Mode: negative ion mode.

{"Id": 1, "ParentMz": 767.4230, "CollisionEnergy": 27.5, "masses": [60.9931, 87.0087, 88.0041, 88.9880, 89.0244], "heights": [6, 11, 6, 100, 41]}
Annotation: Best ion formula, uncertain: C40H63O14-.
Peak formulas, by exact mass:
89.0244: C3H5O3-
88.9880: C2HO4-
87.0087: C3H3O3-
60.9931: CHO3-

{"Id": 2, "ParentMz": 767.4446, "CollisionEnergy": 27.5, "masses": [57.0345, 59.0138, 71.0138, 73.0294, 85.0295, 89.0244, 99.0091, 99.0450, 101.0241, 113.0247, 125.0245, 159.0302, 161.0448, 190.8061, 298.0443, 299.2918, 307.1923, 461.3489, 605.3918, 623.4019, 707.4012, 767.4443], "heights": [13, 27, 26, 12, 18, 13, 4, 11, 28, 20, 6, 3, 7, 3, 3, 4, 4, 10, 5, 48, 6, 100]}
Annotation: Neutral losses: C6H10O5 to 605.3918. By mass alone: 159.0302 C6H7O5-, 125.0245 C6H5O3-, 113.0247 C5H5O3-, 101.0241 C4H5O3-, 99.0450 C5H7O2-, 99.0091 C4H3O3-, 89.0244 C3H5O3-, 85.0295 C4H5O2-, 73.0294 C3H5O2-, 71.0138 C3H3O2-, 59.0138 C2H3O2-, 57.0345 C3H5O-.

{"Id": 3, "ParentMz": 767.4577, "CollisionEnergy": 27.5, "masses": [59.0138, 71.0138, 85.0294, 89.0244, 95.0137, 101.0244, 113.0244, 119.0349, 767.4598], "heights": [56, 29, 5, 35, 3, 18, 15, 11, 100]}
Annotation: C41H67O13-; most likely C41H68O13 as [M-H]-. No structure assigned.
Peak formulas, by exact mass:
767.4598: C41H67O13- precursor
119.0349: C4H7O4-
113.0244: C5H5O3-
101.0244: C4H5O3-
95.0137: C5H3O2-
89.0244: C3H5O3-
85.0294: C4H5O2-
71.0138: C3H3O2-
59.0138: C2H3O2-

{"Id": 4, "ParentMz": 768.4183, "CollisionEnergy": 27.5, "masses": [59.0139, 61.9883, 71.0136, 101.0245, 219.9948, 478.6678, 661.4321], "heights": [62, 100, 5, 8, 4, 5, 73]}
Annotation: By mass alone: 101.0245 C4H5O3-, 59.0139 C2H3O2-.

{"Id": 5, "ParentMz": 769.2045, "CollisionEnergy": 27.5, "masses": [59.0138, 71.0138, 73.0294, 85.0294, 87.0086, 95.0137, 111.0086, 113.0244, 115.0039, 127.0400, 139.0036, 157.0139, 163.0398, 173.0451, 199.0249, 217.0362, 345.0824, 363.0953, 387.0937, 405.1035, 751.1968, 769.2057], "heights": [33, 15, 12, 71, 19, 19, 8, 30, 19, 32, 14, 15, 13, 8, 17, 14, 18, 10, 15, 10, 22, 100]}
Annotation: Neutral losses: H2O to 751.1968. By mass alone: 127.0400 C6H7O3-, 115.0039 C4H3O4-, 113.0244 C5H5O3-, 111.0086 C5H3O3-, 95.0137 C5H3O2-, 87.0086 C3H3O3-, 85.0294 C4H5O2-, 73.0294 C3H5O2-, 71.0138 C3H3O2-, 59.0138 C2H3O2-.

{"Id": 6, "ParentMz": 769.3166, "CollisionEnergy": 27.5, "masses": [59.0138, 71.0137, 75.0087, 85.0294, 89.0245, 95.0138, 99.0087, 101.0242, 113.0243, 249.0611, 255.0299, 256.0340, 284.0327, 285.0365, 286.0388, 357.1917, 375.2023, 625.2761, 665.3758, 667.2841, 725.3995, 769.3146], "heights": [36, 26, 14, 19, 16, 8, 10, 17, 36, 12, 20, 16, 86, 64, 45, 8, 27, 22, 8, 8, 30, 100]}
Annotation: By mass alone: 113.0243 C5H5O3-, 101.0242 C4H5O3-, 99.0087 C4H3O3-, 95.0138 C5H3O2-, 89.0245 C3H5O3-, 85.0294 C4H5O2-, 75.0087 C2H3O3-, 71.0137 C3H3O2-, 59.0138 C2H3O2-.

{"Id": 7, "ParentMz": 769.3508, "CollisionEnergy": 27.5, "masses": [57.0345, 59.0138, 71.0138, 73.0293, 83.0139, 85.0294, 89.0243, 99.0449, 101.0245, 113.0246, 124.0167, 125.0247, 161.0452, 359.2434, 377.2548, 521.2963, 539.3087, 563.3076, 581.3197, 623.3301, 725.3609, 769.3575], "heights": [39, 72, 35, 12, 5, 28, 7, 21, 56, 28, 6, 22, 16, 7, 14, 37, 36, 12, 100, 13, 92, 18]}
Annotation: C34H57O19-; most likely C34H58O19 as [M-H]-. No structure assigned.
Peak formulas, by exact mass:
769.3575: C34H57O19- precursor
725.3609: C33H57O17- loss of CO2
623.3301: C29H51O14-
581.3197: C27H49O13-
563.3076: C27H47O12-
539.3087: C25H47O12-
521.2963: C25H45O11-
377.2548: C19H37O7-
359.2434: C19H35O6-
161.0452: C6H9O5-
125.0247: C6H5O3-
113.0246: C5H5O3-
101.0245: C4H5O3-
99.0449: C5H7O2-
89.0243: C3H5O3-
85.0294: C4H5O2-
83.0139: C4H3O2-
73.0293: C3H5O2-
71.0138: C3H3O2-
59.0138: C2H3O2-
57.0345: C3H5O-

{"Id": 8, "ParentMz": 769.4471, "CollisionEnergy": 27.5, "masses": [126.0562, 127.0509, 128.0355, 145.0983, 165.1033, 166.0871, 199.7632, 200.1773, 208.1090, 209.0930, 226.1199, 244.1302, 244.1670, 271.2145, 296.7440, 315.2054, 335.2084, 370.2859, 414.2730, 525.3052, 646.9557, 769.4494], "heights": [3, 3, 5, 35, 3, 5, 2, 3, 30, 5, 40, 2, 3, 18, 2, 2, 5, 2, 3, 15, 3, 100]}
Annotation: By mass alone: 165.1033 C9H13N2O-, 145.0983 C6H13N2O2-, 128.0355 C5H6NO3-, 126.0562 C6H8NO2-.

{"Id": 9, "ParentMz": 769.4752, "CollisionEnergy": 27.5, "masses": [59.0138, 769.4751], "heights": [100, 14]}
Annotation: Best ion formula, uncertain: C41H69O13-.
Peak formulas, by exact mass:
769.4751: C41H69O13- precursor
59.0138: C2H3O2-

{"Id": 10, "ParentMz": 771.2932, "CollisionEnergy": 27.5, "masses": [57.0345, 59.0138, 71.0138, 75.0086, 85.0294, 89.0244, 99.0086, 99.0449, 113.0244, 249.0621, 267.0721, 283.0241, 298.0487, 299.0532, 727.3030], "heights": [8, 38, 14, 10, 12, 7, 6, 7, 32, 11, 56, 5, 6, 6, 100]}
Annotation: Neutral losses: CO2 to 727.3030. By mass alone: 113.0244 C5H5O3-, 99.0449 C5H7O2-, 99.0086 C4H3O3-, 89.0244 C3H5O3-, 85.0294 C4H5O2-, 75.0086 C2H3O3-, 71.0138 C3H3O2-, 59.0138 C2H3O2-, 57.0345 C3H5O-.

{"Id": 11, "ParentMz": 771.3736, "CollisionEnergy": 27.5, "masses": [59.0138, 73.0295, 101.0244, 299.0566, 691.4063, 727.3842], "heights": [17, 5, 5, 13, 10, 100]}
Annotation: Neutral losses: CO2 to 727.3842. By mass alone: 59.0138 C2H3O2-.

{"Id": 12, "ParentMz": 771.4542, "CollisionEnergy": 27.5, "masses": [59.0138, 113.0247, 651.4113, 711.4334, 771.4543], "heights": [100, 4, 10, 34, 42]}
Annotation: Best ion formula, uncertain: C40H67O14-.
Peak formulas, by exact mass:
771.4543: C40H67O14- precursor
711.4334: C38H63O12- loss of C2H4O2
651.4113: C36H59O10-
113.0247: C5H5O3-
59.0138: C2H3O2-

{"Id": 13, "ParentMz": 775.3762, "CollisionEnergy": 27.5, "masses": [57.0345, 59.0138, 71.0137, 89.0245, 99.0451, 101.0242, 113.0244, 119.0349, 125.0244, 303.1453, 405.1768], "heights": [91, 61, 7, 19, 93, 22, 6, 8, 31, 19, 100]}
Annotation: Best ion formula, uncertain: C37H59O17-.
Peak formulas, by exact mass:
405.1768: C18H29O10-
303.1453: C14H23O7-
125.0244: C6H5O3-
119.0349: C4H7O4-
113.0244: C5H5O3-
101.0242: C4H5O3-
99.0451: C5H7O2-
89.0245: C3H5O3-
71.0137: C3H3O2-
59.0138: C2H3O2-
57.0345: C3H5O-

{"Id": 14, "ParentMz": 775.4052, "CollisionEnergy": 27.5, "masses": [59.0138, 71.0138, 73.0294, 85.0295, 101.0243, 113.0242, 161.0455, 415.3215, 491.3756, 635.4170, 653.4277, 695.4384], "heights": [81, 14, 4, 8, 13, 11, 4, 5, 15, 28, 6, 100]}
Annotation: Neutral losses: HPO3 to 695.4384. By mass alone: 113.0242 C5H5O3-, 101.0243 C4H5O3-, 85.0295 C4H5O2-, 71.0138 C3H3O2-, 59.0138 C2H3O2-.

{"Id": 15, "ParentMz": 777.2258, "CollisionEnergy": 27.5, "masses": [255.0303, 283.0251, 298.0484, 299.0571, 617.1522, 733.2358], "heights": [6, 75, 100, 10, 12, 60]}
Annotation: Best ion formula, uncertain: C36H41O19-.
Peak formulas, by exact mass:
733.2358: C35H41O17- loss of CO2
617.1522: C29H29O15-
299.0571: C16H11O6-
298.0484: C16H10O6-•

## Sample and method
Organism listed for the study: Astragalus membranaceus
Acquired on: Q Exactive
Title: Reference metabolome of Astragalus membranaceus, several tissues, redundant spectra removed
